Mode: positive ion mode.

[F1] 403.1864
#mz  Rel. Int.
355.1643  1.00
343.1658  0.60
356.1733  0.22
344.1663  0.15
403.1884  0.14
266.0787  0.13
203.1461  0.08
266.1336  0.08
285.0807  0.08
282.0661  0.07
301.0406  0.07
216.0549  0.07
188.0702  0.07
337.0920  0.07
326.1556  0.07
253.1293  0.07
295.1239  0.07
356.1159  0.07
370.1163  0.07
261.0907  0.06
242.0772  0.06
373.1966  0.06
Tentative composition C21H27N2O6+. RT 2.7 min.
Peaks:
- 403.1884 C21H27N2O6+ (precursor)
- 356.1733 C20H24N2O4+•
- 355.1643 C20H23N2O4+ (CH4O2 lost)
- 343.1658 C19H23N2O4+ (C2H4O2 lost)
- 266.0787 C13H14O6+•
- 261.0907 C18H13O2+ (C3H14N2O4 lost)
- 188.0702 C11H10NO2+

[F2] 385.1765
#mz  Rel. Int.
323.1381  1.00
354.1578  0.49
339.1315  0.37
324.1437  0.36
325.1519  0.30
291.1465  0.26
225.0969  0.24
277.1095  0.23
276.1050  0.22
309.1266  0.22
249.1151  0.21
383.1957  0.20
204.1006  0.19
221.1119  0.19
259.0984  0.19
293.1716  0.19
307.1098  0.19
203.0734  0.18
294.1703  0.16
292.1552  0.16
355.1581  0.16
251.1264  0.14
Tentative composition C21H25N2O5+. RT 2.8 min.

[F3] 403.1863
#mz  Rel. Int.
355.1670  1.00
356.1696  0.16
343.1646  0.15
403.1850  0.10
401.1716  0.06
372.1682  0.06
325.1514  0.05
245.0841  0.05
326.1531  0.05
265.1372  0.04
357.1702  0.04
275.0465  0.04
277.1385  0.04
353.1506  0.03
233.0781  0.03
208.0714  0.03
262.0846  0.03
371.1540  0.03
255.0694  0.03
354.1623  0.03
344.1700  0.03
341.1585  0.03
Tentative composition C21H27N2O6+. This scan alone may not settle the call. RT 2.8 min.

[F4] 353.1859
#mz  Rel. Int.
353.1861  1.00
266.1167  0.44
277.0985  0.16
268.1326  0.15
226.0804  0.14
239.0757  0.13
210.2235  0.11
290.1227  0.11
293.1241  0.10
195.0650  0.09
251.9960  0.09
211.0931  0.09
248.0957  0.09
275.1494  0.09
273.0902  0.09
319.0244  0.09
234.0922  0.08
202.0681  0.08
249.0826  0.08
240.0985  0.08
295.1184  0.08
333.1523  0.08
Likely formula C21H24N2O3 ([M+H]+, ion C21H25N2O3+). RT 2.8 min.

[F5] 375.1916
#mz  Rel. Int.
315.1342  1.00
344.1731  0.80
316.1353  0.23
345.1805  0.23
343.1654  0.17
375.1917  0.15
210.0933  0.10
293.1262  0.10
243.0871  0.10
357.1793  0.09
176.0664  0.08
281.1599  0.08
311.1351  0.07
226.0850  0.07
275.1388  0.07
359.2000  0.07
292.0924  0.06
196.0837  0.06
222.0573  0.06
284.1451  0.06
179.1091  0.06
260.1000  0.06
Likely formula C20H26N2O5 ([M+H]+, ion C20H27N2O5+). RT 2.8 min.
Peaks:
- 375.1917 C20H27N2O5+ (precursor)
- 357.1793 C20H25N2O4+ (H2O lost)
- 345.1805 C19H25N2O4+ (CH2O lost)
- 344.1731 C19H24N2O4+•
- 343.1654 C19H23N2O4+ (CH4O lost)
- 315.1342 C17H19N2O4+ (C3H8O lost)
- 293.1262 C15H19NO5+•
- 275.1388 C15H19N2O3+ (C5H8O2 lost)
- 226.0850 C14H12NO2+ (C6H15NO3 lost)

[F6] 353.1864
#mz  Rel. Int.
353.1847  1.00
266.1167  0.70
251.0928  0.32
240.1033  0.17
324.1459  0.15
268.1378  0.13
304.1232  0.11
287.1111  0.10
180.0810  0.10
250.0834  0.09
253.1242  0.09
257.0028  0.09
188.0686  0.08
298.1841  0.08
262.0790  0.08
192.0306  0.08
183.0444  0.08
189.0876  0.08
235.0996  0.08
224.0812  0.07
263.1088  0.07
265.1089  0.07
Likely formula C21H24N2O3 ([M+H]+, ion C21H25N2O3+). RT 2.8 min.
Peaks:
- 353.1847 C21H25N2O3+ (precursor)
- 324.1459 C19H20N2O3+•
- 266.1167 C17H16NO2+ (C4H9NO lost)
- 265.1089 C17H15NO2+•
- 251.0928 C16H13NO2+•
- 235.0996 C16H13NO+•
- 183.0444 C12H7O2+ (C9H18N2O lost)
- 180.0810 C13H10N+ (C8H15NO3 lost)

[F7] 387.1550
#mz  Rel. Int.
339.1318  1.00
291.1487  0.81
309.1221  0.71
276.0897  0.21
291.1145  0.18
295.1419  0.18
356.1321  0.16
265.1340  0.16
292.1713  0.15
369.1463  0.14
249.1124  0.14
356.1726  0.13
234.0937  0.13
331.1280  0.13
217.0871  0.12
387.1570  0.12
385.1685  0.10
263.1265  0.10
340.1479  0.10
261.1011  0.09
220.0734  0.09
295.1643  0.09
Tentative composition C20H23N2O6+. RT 2.8 min.

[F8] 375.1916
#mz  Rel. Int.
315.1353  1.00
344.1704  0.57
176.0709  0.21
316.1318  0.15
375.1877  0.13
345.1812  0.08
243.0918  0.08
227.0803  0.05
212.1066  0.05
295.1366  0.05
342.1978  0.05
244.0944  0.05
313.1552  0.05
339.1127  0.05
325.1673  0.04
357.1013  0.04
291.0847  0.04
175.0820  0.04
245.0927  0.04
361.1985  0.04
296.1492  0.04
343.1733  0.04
Tentative composition C20H27N2O5+. This scan alone may not settle the call. RT 2.8 min.

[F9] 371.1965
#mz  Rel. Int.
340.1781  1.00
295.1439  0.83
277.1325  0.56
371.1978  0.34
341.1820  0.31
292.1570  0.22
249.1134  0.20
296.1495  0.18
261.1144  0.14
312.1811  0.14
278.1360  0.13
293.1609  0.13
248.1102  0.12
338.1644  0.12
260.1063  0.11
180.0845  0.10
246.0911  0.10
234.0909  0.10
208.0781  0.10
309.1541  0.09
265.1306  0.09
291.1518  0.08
Tentatively CON1C(=O)C2(c3ccccc31)C1CC3C(CO1)C1C2C3(C(C)O)CN1C or a related isomer (C21H26N2O4, [M+H]+). RT 2.9 min.
Peaks:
- 371.1978 C21H27N2O4+ (precursor)
- 340.1781 C20H24N2O3+•
- 295.1439 C18H19N2O2+ (C3H8O2 lost)
- 293.1609 C16H23NO4+•
- 292.1570 C19H20N2O+•
- 277.1325 C18H17N2O+ (C3H10O3 lost)
- 261.1144 C18H15NO+•
- 260.1063 C18H14NO+ (C3H13NO3 lost)
- 249.1134 C17H15NO+•
Possible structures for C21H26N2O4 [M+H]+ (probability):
- CON1C(=O)C2(c3ccccc31)C1CC3C(CO1)C1C2C3(C(C)O)CN1C: 0.35
- other: 0.65

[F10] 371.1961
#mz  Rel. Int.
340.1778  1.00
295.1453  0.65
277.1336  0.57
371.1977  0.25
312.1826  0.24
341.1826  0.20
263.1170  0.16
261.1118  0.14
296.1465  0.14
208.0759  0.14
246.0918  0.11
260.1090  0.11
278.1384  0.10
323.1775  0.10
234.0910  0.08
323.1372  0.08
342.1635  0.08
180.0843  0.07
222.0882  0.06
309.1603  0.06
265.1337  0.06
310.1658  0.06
Tentatively CON1C(=O)C2(c3ccccc31)C1CC3C(CO1)C1C2C3(C(C)O)CN1C or a related isomer (C21H26N2O4, [M+H]+). RT 2.9 min.
Peaks:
- 371.1977 C21H27N2O4+ (precursor)
- 340.1778 C20H24N2O3+•
- 323.1372 C19H19N2O3+ (C2H8O lost)
- 312.1826 C19H24N2O2+•
- 309.1603 C19H21N2O2+ (C2H6O2 lost)
- 295.1453 C18H19N2O2+ (C3H8O2 lost)
- 277.1336 C18H17N2O+ (C3H10O3 lost)
- 265.1337 C17H17N2O+ (C4H10O3 lost)
- 261.1118 C15H17O4+ (C6H10N2 lost)
- 208.0759 C14H10NO+ (C7H17NO3 lost)
Possible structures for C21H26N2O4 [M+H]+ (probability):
- CON1C(=O)C2(c3ccccc31)C1CC3C(CO1)C1C2C3(C(C)O)CN1C: 0.35
- other: 0.65

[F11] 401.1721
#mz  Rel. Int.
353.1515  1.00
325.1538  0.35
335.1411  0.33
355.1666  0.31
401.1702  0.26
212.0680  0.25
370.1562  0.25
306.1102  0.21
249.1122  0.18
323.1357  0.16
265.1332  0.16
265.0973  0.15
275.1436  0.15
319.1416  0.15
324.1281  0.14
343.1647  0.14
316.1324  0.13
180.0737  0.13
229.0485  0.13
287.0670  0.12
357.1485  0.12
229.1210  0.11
Tentative composition C21H25N2O6+. This scan alone may not settle the call. RT 2.9 min.
Peaks:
- 401.1702 C21H25N2O6+ (precursor)
- 355.1666 C20H23N2O4+ (CH2O2 lost)
- 343.1647 C19H23N2O4+ (C2H2O2 lost)
- 325.1538 C19H21N2O3+ (C2H4O3 lost)
- 323.1357 C16H21NO6+•
- 319.1416 C17H21NO5+•
- 306.1102 C16H18O6+•
- 287.0670 C14H11N2O5+ (C7H14O lost)
- 275.1436 C20H19O+ (CH6N2O5 lost)
- 265.1332 C17H17N2O+ (C4H8O5 lost)
- 265.0973 C16H13N2O2+ (C5H12O4 lost)
- 249.1122 C14H17O4+ (C7H8N2O2 lost)
- 229.1210 C15H17O2+ (C6H8N2O4 lost)
- 229.0485 C13H9O4+ (C8H16N2O2 lost)
- 212.0680 C10H12O5+•

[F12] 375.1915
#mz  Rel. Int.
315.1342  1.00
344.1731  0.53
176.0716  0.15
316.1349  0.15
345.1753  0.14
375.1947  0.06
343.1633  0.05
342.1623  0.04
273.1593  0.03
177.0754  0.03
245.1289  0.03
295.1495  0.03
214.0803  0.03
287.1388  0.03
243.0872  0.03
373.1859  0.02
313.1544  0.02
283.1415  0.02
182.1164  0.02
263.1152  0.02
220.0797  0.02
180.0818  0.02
Tentatively CCC1NC2CC3(C(=O)N(OC)c4cc(OC)ccc43)C3OCC2C1C3O or a related isomer (C20H26N2O5, [M+H]+). RT 2.9 min.
Peaks:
- 375.1947 C20H27N2O5+ (precursor)
- 344.1731 C19H24N2O4+•
- 343.1633 C19H23N2O4+ (CH4O lost)
- 315.1342 C17H19N2O4+ (C3H8O lost)
Possible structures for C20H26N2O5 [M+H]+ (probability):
- CCC1NC2CC3(C(=O)N(OC)c4cc(OC)ccc43)C3OCC2C1C3O: 0.24
- other: 0.76

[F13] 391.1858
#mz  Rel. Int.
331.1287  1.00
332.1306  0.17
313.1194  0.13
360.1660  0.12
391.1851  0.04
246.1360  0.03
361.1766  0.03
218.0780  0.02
Likely formula C20H26N2O6 ([M+H]+, ion C20H27N2O6+). RT 2.9 min.
Peaks:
- 360.1660 C19H24N2O5+•
- 331.1287 C17H19N2O5+ (C3H8O lost)
- 313.1194 C17H17N2O4+ (C3H10O2 lost)

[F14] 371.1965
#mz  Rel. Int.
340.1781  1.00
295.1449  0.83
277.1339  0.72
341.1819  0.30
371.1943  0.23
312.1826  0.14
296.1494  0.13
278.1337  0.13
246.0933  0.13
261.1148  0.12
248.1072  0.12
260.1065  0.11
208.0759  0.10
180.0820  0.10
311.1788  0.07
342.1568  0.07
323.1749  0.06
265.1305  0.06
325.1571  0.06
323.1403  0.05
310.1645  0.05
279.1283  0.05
Tentatively CON1C(=O)C2(c3ccccc31)C1CC3C(CO1)C1C2C3(C(C)O)CN1C or a related isomer (C21H26N2O4, [M+H]+). Likely class: Gelsemium alkaloids. RT 3.0 min.
Peaks:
- 371.1943 C21H27N2O4+ (precursor)
- 340.1781 C20H24N2O3+•
- 323.1749 C20H23N2O2+ (CH4O2 lost)
- 312.1826 C19H24N2O2+•
- 295.1449 C18H19N2O2+ (C3H8O2 lost)
- 277.1339 C18H17N2O+ (C3H10O3 lost)
- 261.1148 C18H15NO+•
- 260.1065 C18H14NO+ (C3H13NO3 lost)
- 208.0759 C14H10NO+ (C7H17NO3 lost)
Possible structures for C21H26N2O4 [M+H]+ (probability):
- CON1C(=O)C2(c3ccccc31)C1CC3C(CO1)C1C2C3(C(C)O)CN1C: 0.35
- other: 0.65

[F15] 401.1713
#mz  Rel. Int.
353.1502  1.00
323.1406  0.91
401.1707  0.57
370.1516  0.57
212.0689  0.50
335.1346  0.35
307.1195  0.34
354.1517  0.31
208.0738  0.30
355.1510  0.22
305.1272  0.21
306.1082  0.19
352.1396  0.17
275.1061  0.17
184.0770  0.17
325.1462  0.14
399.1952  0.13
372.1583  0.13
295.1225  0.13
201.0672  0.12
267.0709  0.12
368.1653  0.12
Tentative composition C21H25N2O6+. This scan alone may not settle the call. RT 3.0 min.

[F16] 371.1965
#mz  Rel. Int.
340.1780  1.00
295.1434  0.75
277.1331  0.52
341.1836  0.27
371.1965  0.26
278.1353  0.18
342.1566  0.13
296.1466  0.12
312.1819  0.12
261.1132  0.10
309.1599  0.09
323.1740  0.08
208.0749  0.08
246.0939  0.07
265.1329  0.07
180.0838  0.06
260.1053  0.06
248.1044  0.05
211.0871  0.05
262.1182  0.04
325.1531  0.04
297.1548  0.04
Tentatively CON1C(=O)C2(c3ccccc31)C1CC3C(CO1)C1C2C3(C(C)O)CN1C or a related isomer (C21H26N2O4, [M+H]+). RT 3.0 min.
Peaks:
- 371.1965 C21H27N2O4+ (precursor)
- 342.1566 C19H22N2O4+•
- 340.1780 C20H24N2O3+•
- 325.1531 C19H21N2O3+ (C2H6O lost)
- 323.1740 C20H23N2O2+ (CH4O2 lost)
- 312.1819 C19H24N2O2+•
- 309.1599 C19H21N2O2+ (C2H6O2 lost)
- 295.1434 C18H19N2O2+ (C3H8O2 lost)
- 277.1331 C18H17N2O+ (C3H10O3 lost)
- 265.1329 C17H17N2O+ (C4H10O3 lost)
- 211.0871 C13H11N2O+ (C8H16O3 lost)
- 208.0749 C14H10NO+ (C7H17NO3 lost)
Possible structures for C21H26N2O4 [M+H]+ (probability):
- CON1C(=O)C2(c3ccccc31)C1CC3C(CO1)C1C2C3(C(C)O)CN1C: 0.35
- other: 0.65

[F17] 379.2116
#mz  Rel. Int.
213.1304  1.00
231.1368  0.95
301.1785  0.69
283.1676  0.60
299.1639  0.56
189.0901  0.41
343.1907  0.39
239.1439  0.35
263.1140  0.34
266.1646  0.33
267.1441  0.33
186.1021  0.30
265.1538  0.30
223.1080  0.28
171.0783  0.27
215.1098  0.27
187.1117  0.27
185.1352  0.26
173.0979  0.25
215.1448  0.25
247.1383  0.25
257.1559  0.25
Likely formula C21H30O6 ([M+H]+, ion C21H31O6+). RT 3.0 min.

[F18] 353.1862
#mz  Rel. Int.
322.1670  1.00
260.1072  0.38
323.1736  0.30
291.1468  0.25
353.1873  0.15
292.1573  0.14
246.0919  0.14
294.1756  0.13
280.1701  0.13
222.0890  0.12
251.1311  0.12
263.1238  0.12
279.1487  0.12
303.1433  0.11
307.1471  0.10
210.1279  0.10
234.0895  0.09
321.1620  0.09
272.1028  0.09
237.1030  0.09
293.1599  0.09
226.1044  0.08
Tentatively Gelsevirine, C=CC12CN(C)C3C4COC(CC41)C1(C(=O)N(OC)c4ccccc41)C32 or a related isomer (C21H24N2O3, [M+H]+). RT 3.1 min.
Peaks:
- 353.1873 C21H25N2O3+ (precursor)
- 323.1736 C20H23N2O2+ (CH2O lost)
- 322.1670 C20H22N2O2+•
- 292.1573 C19H20N2O+•
- 280.1701 C19H22NO+ (C2H3NO2 lost)
- 279.1487 C18H19N2O+ (C3H6O2 lost)
- 260.1072 C18H14NO+ (C3H11NO2 lost)
- 251.1311 C17H17NO+•
- 237.1030 C15H13N2O+ (C6H12O2 lost)
- 210.1279 C15H16N+ (C6H9NO3 lost)
Possible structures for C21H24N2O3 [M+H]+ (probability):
- Gelsevirine, C=CC12CN(C)C3C4COC(CC41)C1(C(=O)N(OC)c4ccccc41)C32: 0.43
- other: 0.57

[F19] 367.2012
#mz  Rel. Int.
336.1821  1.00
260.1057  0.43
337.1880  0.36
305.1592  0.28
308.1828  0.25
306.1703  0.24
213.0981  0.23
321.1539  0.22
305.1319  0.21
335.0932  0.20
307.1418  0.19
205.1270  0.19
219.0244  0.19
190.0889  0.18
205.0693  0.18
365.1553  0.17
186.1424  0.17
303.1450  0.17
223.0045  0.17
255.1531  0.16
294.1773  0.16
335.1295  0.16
Tentative composition C22H27N2O3+. Some main peaks are unassigned, so the spectrum may be mixed. RT 3.2 min.

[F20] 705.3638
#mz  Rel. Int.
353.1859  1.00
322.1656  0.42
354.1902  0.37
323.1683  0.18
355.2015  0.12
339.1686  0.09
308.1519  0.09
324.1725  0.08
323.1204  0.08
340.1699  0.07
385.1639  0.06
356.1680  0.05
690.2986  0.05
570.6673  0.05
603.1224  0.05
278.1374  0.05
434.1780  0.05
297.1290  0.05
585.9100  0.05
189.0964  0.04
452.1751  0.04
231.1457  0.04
Tentative composition C42H49N4O6+. RT 3.2 min.
Peaks:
- 355.2015 C21H27N2O3+
- 353.1859 C21H25N2O3+
- 340.1699 C24H22NO+
- 339.1686 C20H23N2O3+
- 322.1656 C17H24NO5+
- 278.1374 C15H20NO4+
- 231.1457 C9H19N4O3+

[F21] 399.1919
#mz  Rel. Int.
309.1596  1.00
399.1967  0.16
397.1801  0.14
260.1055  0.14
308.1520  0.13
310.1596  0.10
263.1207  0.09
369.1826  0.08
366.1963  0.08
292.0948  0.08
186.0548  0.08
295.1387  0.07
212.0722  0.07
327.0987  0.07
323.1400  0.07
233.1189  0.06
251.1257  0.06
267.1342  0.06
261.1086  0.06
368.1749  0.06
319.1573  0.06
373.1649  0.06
Tentative composition C22H27N2O5+. RT 3.3 min.
Peaks:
- 327.0987 C17H15N2O5+ (C5H12 lost)
- 323.1400 C19H19N2O3+ (C3H8O2 lost)
- 309.1596 C19H21N2O2+ (C3H6O3 lost)
- 308.1520 C19H20N2O2+•
- 267.1342 C13H19N2O4+ (C9H8O lost)
- 186.0548 C11H8NO2+

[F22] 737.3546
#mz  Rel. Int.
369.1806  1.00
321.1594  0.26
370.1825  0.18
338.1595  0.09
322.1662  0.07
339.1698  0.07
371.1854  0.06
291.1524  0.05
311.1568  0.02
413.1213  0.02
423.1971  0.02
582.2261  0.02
Tentative composition C42H49N4O8+. RT 3.3 min.
Peaks:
- 369.1806 C21H25N2O4+
- 339.1698 C20H23N2O3+
- 338.1595 C17H24NO6+
- 321.1594 C20H21N2O2+

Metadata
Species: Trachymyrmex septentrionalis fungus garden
Acquired on: maXis
Extract: dichloromethane/methanol
Material: fungus garden
Method: C18 reversed phase, ESI, maXis Q-TOF
Dataset: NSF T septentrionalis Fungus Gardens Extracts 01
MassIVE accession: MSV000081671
